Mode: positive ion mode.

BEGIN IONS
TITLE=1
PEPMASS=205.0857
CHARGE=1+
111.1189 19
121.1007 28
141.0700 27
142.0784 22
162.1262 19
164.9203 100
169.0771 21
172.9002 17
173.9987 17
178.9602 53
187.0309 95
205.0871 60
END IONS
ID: Reads as inorganic or metal-containing ion. This scan alone may not settle the call. It comes off at 12.3 min.

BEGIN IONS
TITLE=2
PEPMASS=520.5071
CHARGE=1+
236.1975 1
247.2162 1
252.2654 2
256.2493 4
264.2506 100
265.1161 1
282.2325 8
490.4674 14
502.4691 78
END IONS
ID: Composition C34H66NO2+; not identified further. This scan alone may not settle the call. Some main peaks are unassigned, so the spectrum may be mixed. It comes off at 20.7 min.

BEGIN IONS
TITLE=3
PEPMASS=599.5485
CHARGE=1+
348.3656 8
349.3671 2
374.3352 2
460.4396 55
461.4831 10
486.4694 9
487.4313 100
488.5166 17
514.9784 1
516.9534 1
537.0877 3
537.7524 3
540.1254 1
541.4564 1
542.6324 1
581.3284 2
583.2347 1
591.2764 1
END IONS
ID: Ranked ion formulas (unconfirmed): C39H71N2O2+ (32% of fragment height). It comes off at 4.7 min.

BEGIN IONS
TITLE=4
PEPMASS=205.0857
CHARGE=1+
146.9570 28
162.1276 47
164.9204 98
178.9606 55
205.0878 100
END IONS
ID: Ion formula probably C12H13O3+. It comes off at 14.6 min.

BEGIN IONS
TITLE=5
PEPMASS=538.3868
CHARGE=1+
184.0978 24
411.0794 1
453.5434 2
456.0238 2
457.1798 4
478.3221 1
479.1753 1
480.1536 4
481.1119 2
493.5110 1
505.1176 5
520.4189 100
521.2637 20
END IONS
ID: Composition C27H57NO7P+; not identified further. This scan alone may not settle the call. Some main peaks are unassigned, so the spectrum may be mixed. It comes off at 10.1 min.

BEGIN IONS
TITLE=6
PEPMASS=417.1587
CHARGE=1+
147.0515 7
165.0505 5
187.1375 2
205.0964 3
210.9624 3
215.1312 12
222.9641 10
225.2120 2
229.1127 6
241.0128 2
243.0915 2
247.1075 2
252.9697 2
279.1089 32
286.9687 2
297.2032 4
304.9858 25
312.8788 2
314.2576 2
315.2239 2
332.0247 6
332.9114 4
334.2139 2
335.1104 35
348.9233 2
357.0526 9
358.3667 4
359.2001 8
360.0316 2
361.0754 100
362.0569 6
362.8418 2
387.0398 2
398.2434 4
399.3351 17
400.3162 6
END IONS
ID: Ion formula probably C19H31O6P2+. This scan alone may not settle the call. Some main peaks are unassigned, so the spectrum may be mixed. It comes off at 12.8 min.

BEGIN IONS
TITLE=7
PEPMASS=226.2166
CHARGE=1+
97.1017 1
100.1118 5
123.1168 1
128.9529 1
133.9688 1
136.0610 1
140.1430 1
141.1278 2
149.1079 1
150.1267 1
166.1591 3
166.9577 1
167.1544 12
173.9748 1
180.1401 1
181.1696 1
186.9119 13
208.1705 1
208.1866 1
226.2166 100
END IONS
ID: By mass alone: 167.1544 C10H19N2+, 166.1591 C11H20N+, 141.1278 C9H17O+, 140.1430 C9H18N+, 123.1168 C9H15+, 100.1118 C6H14N+. It comes off at 0.8 min.

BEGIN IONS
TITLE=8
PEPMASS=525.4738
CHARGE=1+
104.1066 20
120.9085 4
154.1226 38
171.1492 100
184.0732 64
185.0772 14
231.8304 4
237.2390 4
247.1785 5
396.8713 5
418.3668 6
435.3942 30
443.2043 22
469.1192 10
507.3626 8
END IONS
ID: By mass alone: 171.1492 C9H19N2O+, 154.1226 C9H16NO+, 104.1066 C5H14NO+. Commonly read as 104.1066 (choline), though other structures fit. It comes off at 9.4 min.

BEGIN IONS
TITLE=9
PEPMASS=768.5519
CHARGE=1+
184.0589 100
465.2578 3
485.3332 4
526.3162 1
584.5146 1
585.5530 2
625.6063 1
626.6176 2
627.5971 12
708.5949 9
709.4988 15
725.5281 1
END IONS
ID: Ion formula probably C43H79NO8P+. This scan alone may not settle the call. It comes off at 17.7 min.

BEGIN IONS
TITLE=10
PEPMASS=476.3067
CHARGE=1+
104.0628 1
119.8925 2
128.9535 9
131.0708 4
132.1240 2
133.0860 100 C6H13O3+ (*CCOCCOCCO)
147.0468 4
177.1121 31 C8H17O4+ (*CCOCCOCCOCCO)
221.1385 3
265.1381 2
320.0236 2
350.1741 2
406.6908 2
459.2798 6 C20H43O11+ loss of NH3
END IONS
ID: Likely decaethylene glycol, OCCOCCOCCOCCOCCOCCOCCOCCOCCOCCO (C20H42O11, [M+NH4]+). Likely class: Organooxygen compounds. It comes off at 2.7 min.
Possible structures for C20H42O11 [M+NH4]+ (probability): decaethylene glycol, OCCOCCOCCOCCOCCOCCOCCOCCOCCOCCO, p=0.84; not listed, p=0.16

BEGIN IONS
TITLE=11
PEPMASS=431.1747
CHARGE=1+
98.9840 6
147.0205 2
147.1169 9 C11H15+
149.0364 3
159.0208 3
161.0362 100 C6H10O3P+
161.1324 1
163.0519 2
173.0337 1
175.0286 4 C3H13O4P2+
179.0468 36
208.9532 2
215.0834 3
225.0077 20 C6H11O5P2+
225.0676 4
243.0183 17 C6H13O6P2+
255.0783 1
279.1149 2
281.1287 1
311.2945 23
312.2981 5
319.0496 8 C12H17O6P2+
357.1017 1
375.1122 12 C16H25O6P2+ loss of C4H8
413.1641 2
431.1743 81 C20H33O6P2+ (precursor)
END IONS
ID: Ion formula probably C20H33O6P2+. It comes off at 10.0 min.
Possible structures for C20H32O6P2 [M+H]+ (probability): COP1OCC2(CO1)COP(Oc1ccc(C(C)(C)C)cc1C(C)(C)C)OC2 (in silico), p=0.18; not listed, p=0.82

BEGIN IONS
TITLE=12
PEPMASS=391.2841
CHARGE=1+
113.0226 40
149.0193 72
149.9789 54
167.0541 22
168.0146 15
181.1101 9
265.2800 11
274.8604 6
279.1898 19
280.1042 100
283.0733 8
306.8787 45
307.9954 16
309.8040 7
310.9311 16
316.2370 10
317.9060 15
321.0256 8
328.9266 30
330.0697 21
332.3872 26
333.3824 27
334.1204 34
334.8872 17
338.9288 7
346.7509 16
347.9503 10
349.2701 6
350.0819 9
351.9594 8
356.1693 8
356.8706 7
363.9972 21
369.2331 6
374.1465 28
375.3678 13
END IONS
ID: Ion formula probably C24H39O4+. Some main peaks are unassigned, so the spectrum may be mixed. It comes off at 0.2 min.

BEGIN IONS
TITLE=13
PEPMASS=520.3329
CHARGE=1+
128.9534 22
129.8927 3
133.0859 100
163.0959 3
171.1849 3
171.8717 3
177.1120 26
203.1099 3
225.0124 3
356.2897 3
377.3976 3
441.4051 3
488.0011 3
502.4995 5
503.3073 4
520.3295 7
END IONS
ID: By mass alone: 133.0859 C6H13O3+. Commonly read as 133.0859 (polyethylene glycol unit), though other structures fit. It comes off at 2.7 min.

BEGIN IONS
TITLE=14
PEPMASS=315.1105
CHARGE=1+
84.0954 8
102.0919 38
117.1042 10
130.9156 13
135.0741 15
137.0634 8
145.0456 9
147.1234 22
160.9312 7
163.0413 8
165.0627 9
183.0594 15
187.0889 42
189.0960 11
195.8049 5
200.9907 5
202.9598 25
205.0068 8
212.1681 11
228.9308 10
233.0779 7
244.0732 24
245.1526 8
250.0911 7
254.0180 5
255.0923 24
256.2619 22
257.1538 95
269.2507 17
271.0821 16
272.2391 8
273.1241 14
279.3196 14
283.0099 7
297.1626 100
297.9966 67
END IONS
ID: By mass alone: 147.1234 C5H15N4O+, 102.0919 C5H12NO+. It comes off at 3.1 min.

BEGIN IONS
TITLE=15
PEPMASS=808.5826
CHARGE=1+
184.0864 100
184.8250 1
522.4553 2
624.5843 7
625.5406 4
747.5468 3
748.5391 38 C44H77O7P+•
749.5568 14
END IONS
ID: Ion formula probably C46H83NO8P+. It comes off at 19.1 min.

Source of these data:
Organism: Homo sapiens
Acquired on: LTQ Orbitrap Velos
Sample: treatment: Zika virus infection; strain: Huh7 cell line; material: cultured cells (lipid extract); time: 24 h post infection; method: positive ion mode lipidomics, LC-MS/MS
Dataset: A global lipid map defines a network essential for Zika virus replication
